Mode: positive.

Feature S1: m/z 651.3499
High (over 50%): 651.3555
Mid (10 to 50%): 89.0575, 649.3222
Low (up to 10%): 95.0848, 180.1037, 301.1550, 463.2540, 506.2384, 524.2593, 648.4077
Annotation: Ion formula probably C29H56NaO14+. Another ion of the same compound would help confirm this. Eluted at 3.9 min.

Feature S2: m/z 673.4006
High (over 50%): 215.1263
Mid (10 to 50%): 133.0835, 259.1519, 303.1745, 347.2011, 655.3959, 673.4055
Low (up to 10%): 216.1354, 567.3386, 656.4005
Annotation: Ion formula probably C31H61O15+. This scan alone may not settle the call. Confidence 0.80. Eluted at 4.0 min.
Fragment ions: m/z 347.2011 C17H31O7+; m/z 259.1519 C13H23O5+; m/z 215.1263 C11H19O4+; m/z 133.0835 C6H13O3+

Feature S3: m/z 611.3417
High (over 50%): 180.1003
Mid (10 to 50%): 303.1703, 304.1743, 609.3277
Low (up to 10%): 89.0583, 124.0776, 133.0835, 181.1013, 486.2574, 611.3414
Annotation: Likely formula C33H46N4O7 ([M+H]+, ion C33H47N4O7+). Confidence 0.79. Eluted at 4.0 min.
Fragment ions: m/z 611.3414 C33H47N4O7+ (precursor); m/z 180.1003 C10H14NO2+

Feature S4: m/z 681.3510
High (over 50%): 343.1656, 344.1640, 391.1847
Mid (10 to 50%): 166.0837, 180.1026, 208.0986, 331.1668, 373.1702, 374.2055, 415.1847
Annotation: Tentative formulas, best first: C39H54O8P+ (100% of fragment height). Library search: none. Eluted at 4.0 min.

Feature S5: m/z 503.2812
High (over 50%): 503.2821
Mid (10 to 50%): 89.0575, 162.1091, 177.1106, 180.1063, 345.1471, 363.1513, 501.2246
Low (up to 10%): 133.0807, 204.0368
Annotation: Ion formula probably C23H44NaO10+. Another ion of the same compound would help confirm this. Eluted at 4.0 min.

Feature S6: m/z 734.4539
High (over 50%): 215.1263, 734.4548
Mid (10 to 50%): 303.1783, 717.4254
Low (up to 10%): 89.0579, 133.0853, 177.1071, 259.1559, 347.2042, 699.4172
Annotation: Losses from the precursor: NH3 to 717.4254. Low-mass fragments fit 89.0579 C4H9O2+. No confident formula. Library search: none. Eluted at 4.0 min.

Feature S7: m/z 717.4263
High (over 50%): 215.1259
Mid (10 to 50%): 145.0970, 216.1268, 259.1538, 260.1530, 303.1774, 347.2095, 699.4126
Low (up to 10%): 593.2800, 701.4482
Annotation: Composition C33H65O16+; not identified further. This scan alone may not settle the call. Confidence 0.97. Eluted at 4.0 min.
Fragment ions: m/z 699.4126 C33H63O15+ (loss of H2O); m/z 303.1774 C15H27O6+; m/z 259.1538 C13H23O5+; m/z 215.1259 C11H19O4+

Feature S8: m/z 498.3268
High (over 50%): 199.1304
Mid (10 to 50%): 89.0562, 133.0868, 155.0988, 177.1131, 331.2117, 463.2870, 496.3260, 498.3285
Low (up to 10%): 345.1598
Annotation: Ion formula probably C23H48NO10+. This scan alone may not settle the call. Confidence 0.77. Eluted at 4.0 min.
Fragment ions: m/z 463.2870 C23H43O9+ (loss of H2O + NH3); m/z 199.1304 C11H19O3+

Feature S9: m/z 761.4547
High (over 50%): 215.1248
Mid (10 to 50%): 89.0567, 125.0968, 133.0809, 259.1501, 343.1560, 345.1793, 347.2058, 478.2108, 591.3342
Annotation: Likely formula C35H68O17 ([M+H]+, ion C35H69O17+). This scan alone may not settle the call. Confidence 0.85. Eluted at 4.0 min.
Structure candidates for C35H68O17 [M+H]+, most likely first: O=C(O)CCCCCCCC(=O)OCCOCCOCCOCCOCCOCCOCCOCCOCCOCCOCCOCCOCCO (in silico) 0.15; something else 0.85
Fragment ions: m/z 347.2058 C17H31O7+; m/z 345.1793 C24H25O2+; m/z 343.1560 C13H27O10+; m/z 259.1501 C13H23O5+; m/z 215.1248 C11H19O4+

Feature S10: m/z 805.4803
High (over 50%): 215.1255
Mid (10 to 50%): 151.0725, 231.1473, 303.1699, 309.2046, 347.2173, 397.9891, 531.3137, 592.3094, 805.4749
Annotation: Ion formula probably C48H69O10+. This scan alone may not settle the call. Confidence 0.63. Eluted at 4.1 min.
Structure candidates for C24H34O5 [2M+H]+, most likely first: Dehydrocholic acid, CC(CCC(=O)O)C1CCC2C3C(=O)CC4CC(=O)CCC4(C)C3CC(=O)C12C 0.26; CC(CCC(=O)O)C1CCC2C3CC(=O)C4CC(=O)CCC4(C)C3CC(=O)C12C 0.06; something else 0.68
Fragment ions: m/z 805.4749 C48H69O10+ (precursor); m/z 531.3137 C27H47O10+; m/z 347.2173 C21H31O4+; m/z 309.2046 C18H29O4+; m/z 303.1699 C22H23O+; m/z 215.1255 C11H19O4+; m/z 151.0725 C9H11O2+

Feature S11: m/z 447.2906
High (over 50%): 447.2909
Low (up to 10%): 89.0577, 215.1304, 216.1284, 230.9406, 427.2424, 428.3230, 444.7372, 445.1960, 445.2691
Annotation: Composition C21H44NaO8+; not identified further. Another ion of the same compound would help confirm this. Eluted at 4.1 min.

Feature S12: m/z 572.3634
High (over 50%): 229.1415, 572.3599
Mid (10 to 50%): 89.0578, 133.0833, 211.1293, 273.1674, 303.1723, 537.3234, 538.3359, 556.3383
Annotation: Ion formula probably C26H54NO12+. This scan alone may not settle the call. Confidence 0.76. Eluted at 4.1 min.
Fragment ions: m/z 572.3599 C26H54NO12+ (precursor); m/z 537.3234 C26H49O11+ (loss of H2O + NH3); m/z 303.1723 C22H23O+; m/z 273.1674 C14H25O5+; m/z 229.1415 C12H21O4+; m/z 211.1293 C12H19O3+; m/z 133.0833 C6H13O3+; m/z 89.0578 C4H9O2+

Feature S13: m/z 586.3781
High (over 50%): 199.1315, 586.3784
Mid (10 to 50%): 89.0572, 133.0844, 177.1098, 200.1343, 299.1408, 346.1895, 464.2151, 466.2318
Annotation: Likely formula C27H52O12 ([M+NH4]+, ion C27H56NO12+). This scan alone may not settle the call. Confidence 0.75. Eluted at 4.1 min.
Fragment ions: m/z 586.3784 C27H56NO12+ (precursor); m/z 299.1408 C22H19O+; m/z 199.1315 C11H19O3+; m/z 177.1098 C8H17O4+; m/z 133.0844 C6H13O3+; m/z 89.0572 C4H9O2+

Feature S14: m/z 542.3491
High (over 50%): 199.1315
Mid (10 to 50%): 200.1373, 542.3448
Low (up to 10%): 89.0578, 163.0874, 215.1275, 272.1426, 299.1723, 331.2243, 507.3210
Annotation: Ion formula probably C25H52NO11+. This scan alone may not settle the call. Confidence 0.79. Eluted at 4.1 min.
Fragment ions: m/z 542.3448 C25H52NO11+ (precursor); m/z 272.1426 C20H18N+; m/z 215.1275 C11H19O4+; m/z 199.1315 C11H19O3+; m/z 89.0578 C4H9O2+

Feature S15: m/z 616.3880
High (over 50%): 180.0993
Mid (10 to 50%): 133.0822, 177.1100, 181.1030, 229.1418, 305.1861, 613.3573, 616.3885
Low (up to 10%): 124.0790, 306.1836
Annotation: Ion formula probably C28H58NO13+. This scan alone may not settle the call. Confidence 0.87. Eluted at 4.1 min.
Fragment ions: m/z 616.3885 C28H58NO13+ (precursor); m/z 306.1836 C21H24NO+; m/z 305.1861 C22H25O+; m/z 229.1418 C12H21O4+; m/z 180.0993 C10H14NO2+; m/z 177.1100 C8H17O4+

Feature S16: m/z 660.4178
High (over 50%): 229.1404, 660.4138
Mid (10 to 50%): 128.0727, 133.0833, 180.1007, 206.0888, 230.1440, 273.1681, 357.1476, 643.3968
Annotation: Ion formula probably C30H62NO14+. This scan alone may not settle the call. Confidence 0.74. Eluted at 4.1 min.
Fragment ions: m/z 660.4138 C30H62NO14+ (precursor); m/z 273.1681 C14H25O5+; m/z 229.1404 C12H21O4+; m/z 180.1007 C10H14NO2+; m/z 133.0833 C6H13O3+

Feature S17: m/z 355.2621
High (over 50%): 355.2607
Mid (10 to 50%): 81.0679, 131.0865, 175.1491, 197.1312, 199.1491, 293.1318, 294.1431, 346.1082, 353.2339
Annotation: Composition C24H35O2+; not identified further. This scan alone may not settle the call. Eluted at 4.1 min.

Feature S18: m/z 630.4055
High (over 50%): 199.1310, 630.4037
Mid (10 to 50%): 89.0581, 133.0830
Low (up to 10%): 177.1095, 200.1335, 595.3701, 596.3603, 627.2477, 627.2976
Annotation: Likely formula C29H56O13 ([M+NH4]+, ion C29H60NO13+). This scan alone may not settle the call. Confidence 0.78. Eluted at 4.1 min.
Fragment ions: m/z 630.4037 C29H60NO13+ (precursor); m/z 596.3603 C28H54NO12+ (loss of CH6O); m/z 199.1310 C11H19O3+; m/z 177.1095 C8H17O4+; m/z 133.0830 C6H13O3+; m/z 89.0581 C4H9O2+

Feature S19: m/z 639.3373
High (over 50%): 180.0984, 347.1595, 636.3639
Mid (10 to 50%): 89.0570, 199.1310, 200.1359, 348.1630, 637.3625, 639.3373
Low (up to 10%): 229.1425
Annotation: Likely formula C34H46N4O8 ([M+H]+, ion C34H47N4O8+). This scan alone may not settle the call. Confidence 0.72. Eluted at 4.1 min.
Fragment ions: m/z 639.3373 C34H47N4O8+ (precursor); m/z 199.1310 C11H19O3+

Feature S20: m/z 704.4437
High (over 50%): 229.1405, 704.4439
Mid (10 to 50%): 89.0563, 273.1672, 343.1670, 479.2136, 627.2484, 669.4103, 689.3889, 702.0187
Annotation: Likely formula C32H62O15 ([M+NH4]+, ion C32H66NO15+). This scan alone may not settle the call. Confidence 0.87. Eluted at 4.2 min.
Structure candidates for C32H62O15 [M+NH4]+, most likely first: O=C(O)CCCCCCCCC(=O)OCCOCCOCCOCCOCCOCCOCCOCCOCCOCCOCCO (in silico) 0.10; O=C(CCCCCCCCC(=O)OCCOCCOCCOCCOCCOCCO)OCCOCCOCCOCCOCCO (in silico) 0.03; something else 0.87
Fragment ions: m/z 704.4439 C32H66NO15+ (precursor); m/z 343.1670 C24H23O2+; m/z 273.1672 C14H25O5+; m/z 229.1405 C12H21O4+

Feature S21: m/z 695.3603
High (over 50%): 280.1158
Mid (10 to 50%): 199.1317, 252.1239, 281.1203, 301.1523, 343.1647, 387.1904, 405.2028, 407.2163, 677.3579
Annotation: Ion formula probably C31H60KO14+. Another ion of the same compound would help confirm this. Eluted at 4.2 min.

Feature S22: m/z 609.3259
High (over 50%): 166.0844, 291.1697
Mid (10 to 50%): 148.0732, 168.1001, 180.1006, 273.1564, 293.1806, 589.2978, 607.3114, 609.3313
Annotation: Likely formula C33H44N4O7 ([M+H]+, ion C33H45N4O7+). Class: Tetrapyrroles and derivatives. Confidence 0.74. Eluted at 4.2 min.
Structure candidates for C33H44N4O7 [M+H]+, most likely first: CCC1=C(C)C(Cc2[nH]c(Cc3[nH]c(CC4NC(=O)C(C)=C4CCO)c(C)c3CCC(=O)O)c(CCC(=O)O)c2C)NC1=O 0.06; CCC1C(=O)NC(Cc2[nH]c(Cc3[nH]c(C=C4NC(=O)C(C)C4CC)c(C)c3CCC(=O)O)c(CCC(=O)O)c2C)C1=CO 0.05; CCC1=C(C)C(O)(Cc2[nH]c(Cc3[nH]c(C=C4NC(=O)C(C)C4CC)c(C)c3CCC(=O)O)c(CCC(=O)O)c2C)NC1=O 0.04; something else 0.85
Fragment ions: m/z 273.1564 C16H21N2O2+; m/z 180.1006 C10H14NO2+; m/z 168.1001 C9H14NO2+; m/z 166.0844 C9H12NO2+; m/z 148.0732 C9H10NO+

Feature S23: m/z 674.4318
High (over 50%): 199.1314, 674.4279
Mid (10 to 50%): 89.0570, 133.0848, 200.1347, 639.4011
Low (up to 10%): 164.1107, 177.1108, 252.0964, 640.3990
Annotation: Likely formula C31H60O14 ([M+NH4]+, ion C31H64NO14+). This scan alone may not settle the call. Confidence 0.71. Eluted at 4.2 min.
Fragment ions: m/z 674.4279 C31H64NO14+ (precursor); m/z 199.1314 C11H19O3+; m/z 177.1108 C8H17O4+; m/z 133.0848 C6H13O3+

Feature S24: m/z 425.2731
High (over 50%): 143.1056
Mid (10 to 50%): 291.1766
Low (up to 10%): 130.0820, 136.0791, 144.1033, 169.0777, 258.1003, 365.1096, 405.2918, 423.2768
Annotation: Ion formula probably C20H41O9+. This scan alone may not settle the call. Confidence 0.81. Eluted at 4.2 min.
Fragment ions: m/z 291.1766 C14H27O6+ (loss of C6H14O3); m/z 143.1056 C8H15O2+

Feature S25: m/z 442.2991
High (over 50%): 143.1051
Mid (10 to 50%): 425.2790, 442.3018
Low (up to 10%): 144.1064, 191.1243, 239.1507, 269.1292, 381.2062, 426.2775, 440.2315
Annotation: Ion formula probably C20H44NO9+. Another ion of the same compound would help confirm this. Confidence 0.58. Eluted at 4.2 min.
Fragment ions: m/z 442.3018 C20H44NO9+ (precursor); m/z 143.1051 C8H15O2+

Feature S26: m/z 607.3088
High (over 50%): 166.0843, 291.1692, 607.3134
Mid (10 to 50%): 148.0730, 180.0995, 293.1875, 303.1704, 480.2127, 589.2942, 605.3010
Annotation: Likely formula C33H42N4O7 ([M+H]+, ion C33H43N4O7+). Confidence 0.75. Eluted at 4.2 min.
Fragment ions: m/z 607.3134 C33H43N4O7+ (precursor); m/z 589.2942 C33H41N4O6+ (loss of H2O); m/z 293.1875 C21H25O+; m/z 180.0995 C10H14NO2+; m/z 166.0843 C9H12NO2+

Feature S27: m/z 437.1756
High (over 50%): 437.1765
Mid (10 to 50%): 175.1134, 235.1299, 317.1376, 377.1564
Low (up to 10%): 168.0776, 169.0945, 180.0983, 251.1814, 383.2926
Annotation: Ion formula probably C20H30NaO9+. This scan alone may not settle the call. Confidence 0.86. Eluted at 4.2 min.
Fragment ions: m/z 437.1765 C20H30NaO9+ (precursor); m/z 317.1376 C18H21O5+ (loss of C2H9NaO4); m/z 251.1814 C12H27O5+ (loss of C8H3NaO4)

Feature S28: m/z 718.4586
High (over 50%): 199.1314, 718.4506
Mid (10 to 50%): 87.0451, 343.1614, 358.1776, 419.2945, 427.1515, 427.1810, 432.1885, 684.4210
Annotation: Ion formula probably C33H68NO15+. This scan alone may not settle the call. Confidence 0.81. Eluted at 4.2 min.
Fragment ions: m/z 718.4506 C33H68NO15+ (precursor); m/z 419.2945 C22H43O7+; m/z 358.1776 C24H24NO2+; m/z 199.1314 C11H19O3+

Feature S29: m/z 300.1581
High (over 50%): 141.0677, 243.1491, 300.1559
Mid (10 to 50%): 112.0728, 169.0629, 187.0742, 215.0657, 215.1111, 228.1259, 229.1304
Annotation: Composition C18H22NO3+; not identified further. This scan alone may not settle the call. Much of the strong signal is not assigned to this ion. Eluted at 4.2 min.

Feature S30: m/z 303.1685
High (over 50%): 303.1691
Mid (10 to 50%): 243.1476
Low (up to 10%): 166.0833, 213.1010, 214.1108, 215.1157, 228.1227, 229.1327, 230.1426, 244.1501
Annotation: Tentatively CCC1=C(C)C(=O)NC1=Cc1[nH]c(C)c(CCC(=O)O)c1C or a related isomer (C17H22N2O3, [M+H]+). Class: Tetrapyrroles and derivatives. Confidence 0.51. Eluted at 4.3 min.
Structure candidates for C17H22N2O3 [M+H]+, most likely first: CCC1=C(C)C(=O)NC1=Cc1[nH]c(C)c(CCC(=O)O)c1C 0.20; CCC1=C(CC)C(=Cc2[nH]cc(CCC(=O)O)c2C)NC1=O 0.04; CCC1=C(C)C(=O)NC1=Cc1cc(C)c(CCCC(=O)O)[nH]1 0.03; something else 0.73
Fragment ions: m/z 243.1476 C15H19N2O+ (loss of C2H4O2); m/z 229.1327 C14H17N2O+ (loss of C3H6O2); m/z 215.1157 C13H15N2O+ (loss of C4H8O2); m/z 213.1010 C13H13N2O+ (loss of C4H10O2); m/z 166.0833 C9H12NO2+ (loss of C8H11NO)

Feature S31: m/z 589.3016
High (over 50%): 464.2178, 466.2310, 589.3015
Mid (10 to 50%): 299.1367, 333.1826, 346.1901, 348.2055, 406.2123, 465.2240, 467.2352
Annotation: Likely formula C33H40N4O6 ([M+H]+, ion C33H41N4O6+). Class: Tetrapyrroles and derivatives. Confidence 0.85. Eluted at 4.3 min.
Structure candidates for C33H40N4O6 [M+H]+, most likely first: CC=C1C(=CC2=NC(=Cc3[nH]c(CC4NC(=O)C(CC)=C4C)c(C)c3CCC(=O)O)C(CCC(=O)O)=C2C)NC(=O)C1C (in silico) 0.13; something else 0.87
Fragment ions: m/z 589.3015 C33H41N4O6+ (precursor); m/z 465.2240 C28H33O6+ (loss of C5H8N4); m/z 348.2055 C22H26N3O+; m/z 346.1901 C22H24N3O+; m/z 333.1826 C23H25O2+; m/z 299.1367 C17H19N2O3+

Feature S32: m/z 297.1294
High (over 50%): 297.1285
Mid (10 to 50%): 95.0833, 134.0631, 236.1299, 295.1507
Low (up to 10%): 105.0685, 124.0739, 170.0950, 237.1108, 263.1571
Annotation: Ion formula probably C13H22NaO6+. This scan alone may not settle the call. Eluted at 4.3 min.

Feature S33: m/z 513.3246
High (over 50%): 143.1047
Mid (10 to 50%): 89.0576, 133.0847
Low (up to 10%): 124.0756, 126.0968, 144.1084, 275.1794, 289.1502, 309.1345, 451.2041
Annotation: [M+H]+ of C24H48O11; best candidate, uncertain: CCCCCC(=O)OCCOCCOCCOCCOCCOCCOCCOCCOCCO. This scan alone may not settle the call. Confidence 0.58. Eluted at 4.3 min.
Structure candidates for C24H48O11 [M+H]+, most likely first: CCCCCC(=O)OCCOCCOCCOCCOCCOCCOCCOCCOCCO 0.58; something else 0.42
Fragment ions: m/z 275.1794 C21H23+; m/z 143.1047 C8H15O2+; m/z 133.0847 C6H13O3+; m/z 89.0576 C4H9O2+

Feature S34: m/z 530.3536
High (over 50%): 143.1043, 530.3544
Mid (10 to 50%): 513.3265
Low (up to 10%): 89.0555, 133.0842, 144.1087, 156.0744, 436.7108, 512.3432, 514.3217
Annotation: [M+NH4]+ of C24H48O11; best candidate, uncertain: CCCCCC(=O)OCCOCCOCCOCCOCCOCCOCCOCCOCCO. Confidence 0.66. Eluted at 4.3 min.
Structure candidates for C24H48O11 [M+NH4]+, most likely first: CCCCCC(=O)OCCOCCOCCOCCOCCOCCOCCOCCOCCO 0.66; something else 0.34
Fragment ions: m/z 514.3217 C23H48NO11+ (loss of CH4); m/z 513.3265 C24H49O11+ (loss of NH3); m/z 512.3432 C24H50NO10+ (loss of H2O); m/z 143.1043 C8H15O2+; m/z 133.0842 C6H13O3+

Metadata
Organism: Homo sapiens
MS platform: maXis
Study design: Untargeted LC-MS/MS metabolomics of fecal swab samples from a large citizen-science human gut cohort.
Material: feces
Extract: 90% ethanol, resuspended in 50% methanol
Clinical group: unhealthy (not otherwise specified)
Data set: AmericanGut3K dataset
